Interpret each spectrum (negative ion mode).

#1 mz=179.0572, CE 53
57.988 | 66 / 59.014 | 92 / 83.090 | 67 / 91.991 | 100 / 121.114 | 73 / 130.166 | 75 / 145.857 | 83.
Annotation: Ion formula probably C7H7N4O2-. Some main peaks are unassigned, so the spectrum may be mixed. Elutes at 9.3 min.

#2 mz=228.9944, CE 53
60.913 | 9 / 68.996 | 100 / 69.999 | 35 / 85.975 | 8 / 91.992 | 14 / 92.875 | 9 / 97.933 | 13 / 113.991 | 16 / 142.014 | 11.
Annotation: Ion formula probably C4H3F6O4-. This scan alone may not settle the call. Estimated probability 0.82. Elutes at 9.4 min.

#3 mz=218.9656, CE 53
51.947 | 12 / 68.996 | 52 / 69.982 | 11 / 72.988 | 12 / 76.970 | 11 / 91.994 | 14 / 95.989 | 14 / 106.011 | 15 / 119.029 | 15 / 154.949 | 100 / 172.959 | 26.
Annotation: Ion formula probably C3H2ClF6O2-. This scan alone may not settle the call. Some main peaks are unassigned, so the spectrum may be mixed. Elutes at 9.5 min.

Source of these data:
Acquired on: Thermo Q Exactive Orbitrap
Run type: pooled QC
Run details: material: Duodenum; chromatography: HILIC; Merck SeQuant ZIC-HILIC (150 x 2.1 mm, 5 µm); treatment group: Quality Control; sample source: Quality Control
Project: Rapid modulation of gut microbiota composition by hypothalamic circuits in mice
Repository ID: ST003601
